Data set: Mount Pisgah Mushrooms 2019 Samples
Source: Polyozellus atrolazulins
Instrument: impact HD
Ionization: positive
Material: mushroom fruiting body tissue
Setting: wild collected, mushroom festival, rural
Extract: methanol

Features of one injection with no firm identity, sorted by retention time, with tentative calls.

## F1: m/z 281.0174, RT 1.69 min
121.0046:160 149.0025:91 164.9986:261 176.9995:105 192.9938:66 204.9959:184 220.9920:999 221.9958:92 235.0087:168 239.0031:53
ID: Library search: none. Formula: undetermined.

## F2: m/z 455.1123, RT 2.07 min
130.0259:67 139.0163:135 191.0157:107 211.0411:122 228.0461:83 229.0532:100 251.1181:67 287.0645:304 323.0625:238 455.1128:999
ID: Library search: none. Formula candidates: C19H23N2O9S+ (100% of fragment height). Top candidate: [M+H]+ of C19H22N2O9S. Under C19H23N2O9S+: peaks explained: 287.0645 C18H11N2S+, 251.1181 C16H15N2O+, 229.0532 C10H13O4S+, 139.0163 C2H7N2O3S+.

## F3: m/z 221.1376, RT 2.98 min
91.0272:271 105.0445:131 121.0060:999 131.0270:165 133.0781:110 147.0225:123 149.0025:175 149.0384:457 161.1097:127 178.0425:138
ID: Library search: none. Formula: undetermined. Low-mass fragments fit 105.0445 C6H5N2+.

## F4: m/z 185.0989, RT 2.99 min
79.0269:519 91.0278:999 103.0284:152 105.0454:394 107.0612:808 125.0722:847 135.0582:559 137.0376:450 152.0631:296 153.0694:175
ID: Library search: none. Formula: undetermined.

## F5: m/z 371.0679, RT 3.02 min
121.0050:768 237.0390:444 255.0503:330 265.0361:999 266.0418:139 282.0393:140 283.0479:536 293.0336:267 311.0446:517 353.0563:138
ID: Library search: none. Formula candidates: C16H14F3N2O3S+ (97% of fragment height). Top candidate: [M+H]+ of C16H13F3N2O3S. Under C16H14F3N2O3S+: main product ions: 353.0563 C16H12F3N2O2S+, 311.0446 C14H10F3N2OS+, 283.0479 C16H6F3N2+, 121.0050 C2H2FN2O3+. Precursor loses H2O to 353.0563, C2H4O2 to 311.0446.

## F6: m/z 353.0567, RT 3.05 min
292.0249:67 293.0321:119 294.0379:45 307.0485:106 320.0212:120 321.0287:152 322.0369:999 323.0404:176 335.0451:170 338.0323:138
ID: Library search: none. Formula: undetermined. Precursor loses H2O to 335.0451, CH4O to 321.0287.

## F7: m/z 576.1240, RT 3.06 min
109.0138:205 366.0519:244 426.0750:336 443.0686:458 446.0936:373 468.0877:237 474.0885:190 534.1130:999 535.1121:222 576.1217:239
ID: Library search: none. Formula: undetermined. Precursor loses C2H2O to 534.1130.

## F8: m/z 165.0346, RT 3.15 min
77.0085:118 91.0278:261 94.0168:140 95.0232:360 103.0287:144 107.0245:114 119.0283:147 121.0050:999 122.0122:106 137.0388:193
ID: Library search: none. Formula: undetermined. Precursor loses CO to 137.0388, CH2O2 to 119.0283.

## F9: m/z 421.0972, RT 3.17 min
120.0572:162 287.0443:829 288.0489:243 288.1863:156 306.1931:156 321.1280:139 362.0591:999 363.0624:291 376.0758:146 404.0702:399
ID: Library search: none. Formula: undetermined. Precursor loses NH3 to 404.0702, CH3NO to 376.0758.

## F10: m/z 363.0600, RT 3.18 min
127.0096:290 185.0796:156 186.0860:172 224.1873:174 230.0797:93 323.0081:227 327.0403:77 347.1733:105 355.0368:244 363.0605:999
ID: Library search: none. Formula: undetermined.

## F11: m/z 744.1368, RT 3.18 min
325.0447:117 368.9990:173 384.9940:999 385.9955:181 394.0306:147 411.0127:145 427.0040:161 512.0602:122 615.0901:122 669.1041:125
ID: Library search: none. Formula: undetermined. Precursor loses C2H5NO2 to 669.1041, C5H7NO3 to 615.0901.

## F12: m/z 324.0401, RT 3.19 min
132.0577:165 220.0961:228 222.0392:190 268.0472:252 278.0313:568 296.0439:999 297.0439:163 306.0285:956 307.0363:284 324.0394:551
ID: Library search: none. Formula: undetermined. Precursor loses H2O to 306.0285, CO to 296.0439.

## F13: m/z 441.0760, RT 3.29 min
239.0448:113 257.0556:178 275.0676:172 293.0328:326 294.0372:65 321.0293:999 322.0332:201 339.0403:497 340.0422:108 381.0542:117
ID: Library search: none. Formula candidates: C21H17N2O7S+ (92% of fragment height). Precursor loses C2H4O2 to 381.0542.

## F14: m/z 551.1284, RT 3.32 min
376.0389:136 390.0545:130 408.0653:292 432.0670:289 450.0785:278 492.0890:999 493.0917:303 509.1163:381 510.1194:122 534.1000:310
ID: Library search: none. Formula: undetermined. Precursor loses NH3 to 534.1000, C2H2O to 509.1163.

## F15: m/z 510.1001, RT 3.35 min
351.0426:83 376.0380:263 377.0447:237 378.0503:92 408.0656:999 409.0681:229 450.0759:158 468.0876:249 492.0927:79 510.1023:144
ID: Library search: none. Formula candidates: C27H21NNaO6S+ (83% of fragment height). Precursor loses C2H2O to 468.0876, C2H4O2 to 450.0759.

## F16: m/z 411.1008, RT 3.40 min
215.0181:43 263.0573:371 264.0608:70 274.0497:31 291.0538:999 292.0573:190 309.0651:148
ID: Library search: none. Formula candidates: C19H18F3N2O3S+ (100% of fragment height).

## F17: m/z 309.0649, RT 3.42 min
207.0642:54[C11H11O4+] 235.0597:36 245.0459:39 263.0574:999[C13H12ClN2O2+ (loss of CH2O2)] 264.0604:158 273.0425:50[C14H10ClN2O2+ (loss of 2 H2O)] 274.0495:112[C14H11ClN2O2+•] 290.0457:101[C14H11ClN2O3+•] 291.0536:554[C14H12ClN2O3+ (loss of H2O)] 292.0575:87
ID: Tentative composition C14H14ClN2O4+. Estimated probability 0.51.

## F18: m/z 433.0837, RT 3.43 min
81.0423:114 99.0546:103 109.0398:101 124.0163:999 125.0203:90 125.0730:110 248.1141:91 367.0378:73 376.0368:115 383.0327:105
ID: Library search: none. Formula: undetermined. Low-mass fragments fit 109.0398 C5H5N2O+, 99.0546 C4H7N2O+.

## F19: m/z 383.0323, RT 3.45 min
284.0194:68 312.0161:149 324.0169:707[C18H9ClO4+•] 325.0207:164 340.0125:583[C18H9ClO5+•] 341.0163:99 355.0363:132[C19H12ClO5+ (loss of CO)] 368.0085:703[C19H9ClO6+•] 369.0121:143 383.0324:999[C20H12ClO6+ (precursor)]
ID: Tentative composition C20H12ClO6+. Estimated probability 0.83.

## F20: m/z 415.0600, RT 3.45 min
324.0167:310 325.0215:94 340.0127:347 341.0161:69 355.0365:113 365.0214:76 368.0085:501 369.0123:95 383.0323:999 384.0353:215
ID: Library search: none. Formula: undetermined. Precursor loses CH4O to 383.0323, C2H4O2 to 355.0365.

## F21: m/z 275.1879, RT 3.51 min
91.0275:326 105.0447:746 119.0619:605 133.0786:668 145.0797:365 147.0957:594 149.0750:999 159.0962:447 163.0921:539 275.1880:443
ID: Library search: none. Formula: undetermined. Low-mass fragments fit 105.0447 C6H5N2+.

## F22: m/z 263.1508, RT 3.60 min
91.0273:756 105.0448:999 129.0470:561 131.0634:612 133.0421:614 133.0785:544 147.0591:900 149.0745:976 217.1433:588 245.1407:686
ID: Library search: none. Formula: undetermined. Precursor loses H2O to 245.1407. Low-mass fragments fit 105.0448 C6H5N2+.

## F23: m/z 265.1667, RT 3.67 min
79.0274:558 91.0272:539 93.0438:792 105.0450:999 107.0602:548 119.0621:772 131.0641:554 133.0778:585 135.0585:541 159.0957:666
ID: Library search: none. Formula: undetermined. Low-mass fragments fit 107.0602 C6H7N2+, 105.0450 C6H5N2+.

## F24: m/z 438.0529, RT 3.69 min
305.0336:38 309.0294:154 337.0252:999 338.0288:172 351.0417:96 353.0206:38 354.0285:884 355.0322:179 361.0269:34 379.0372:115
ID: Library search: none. Formula candidates: C18H17ClN3O6S+ (97% of fragment height).

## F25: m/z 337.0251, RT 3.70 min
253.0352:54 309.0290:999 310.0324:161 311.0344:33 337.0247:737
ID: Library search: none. Formula candidates: C10H14N2O7PS+ (69% of fragment height). Precursor loses CO to 309.0290.

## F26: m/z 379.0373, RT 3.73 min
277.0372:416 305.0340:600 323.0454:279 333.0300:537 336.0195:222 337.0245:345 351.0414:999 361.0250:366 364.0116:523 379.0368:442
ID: Reads as metal adduct ion. Estimated probability 0.53.

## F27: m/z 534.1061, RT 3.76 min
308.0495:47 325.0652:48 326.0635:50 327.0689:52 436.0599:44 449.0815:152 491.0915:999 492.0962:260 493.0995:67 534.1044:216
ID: Tentative composition C23H19F3N5O5S+.

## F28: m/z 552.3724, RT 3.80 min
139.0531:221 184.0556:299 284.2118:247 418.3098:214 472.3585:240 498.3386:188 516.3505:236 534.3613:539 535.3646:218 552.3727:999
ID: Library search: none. Formula: undetermined. Precursor loses H2O to 534.3613, 2 H2O to 516.3505, 3 H2O to 498.3386.

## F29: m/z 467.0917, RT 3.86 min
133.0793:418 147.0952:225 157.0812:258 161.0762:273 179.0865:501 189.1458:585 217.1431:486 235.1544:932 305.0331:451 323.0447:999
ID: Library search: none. Formula: undetermined.

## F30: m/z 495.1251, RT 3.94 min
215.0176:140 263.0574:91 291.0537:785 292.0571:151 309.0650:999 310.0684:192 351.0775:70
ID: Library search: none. Formula: undetermined.

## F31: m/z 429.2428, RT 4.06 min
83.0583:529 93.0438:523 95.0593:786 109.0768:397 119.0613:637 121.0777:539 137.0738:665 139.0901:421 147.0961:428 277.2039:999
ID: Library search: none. Formula: undetermined. Low-mass fragments fit 109.0768 C6H9N2+.

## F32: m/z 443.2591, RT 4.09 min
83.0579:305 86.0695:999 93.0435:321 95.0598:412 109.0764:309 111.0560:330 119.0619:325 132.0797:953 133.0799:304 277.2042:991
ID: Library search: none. Formula: undetermined. Low-mass fragments fit 111.0560 C5H7N2O+, 109.0764 C6H9N2+, 95.0598 C5H7N2+.

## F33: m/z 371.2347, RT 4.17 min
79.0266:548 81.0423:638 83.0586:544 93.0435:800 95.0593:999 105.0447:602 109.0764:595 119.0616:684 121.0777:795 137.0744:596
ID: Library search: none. Formula: undetermined. Low-mass fragments fit 109.0764 C6H9N2+, 105.0447 C6H5N2+.

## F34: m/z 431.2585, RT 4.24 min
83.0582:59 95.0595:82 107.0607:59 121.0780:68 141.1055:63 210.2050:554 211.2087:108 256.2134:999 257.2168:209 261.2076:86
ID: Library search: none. Formula: undetermined. Low-mass fragments fit 107.0607 C6H7N2+, 95.0595 C5H7N2+.
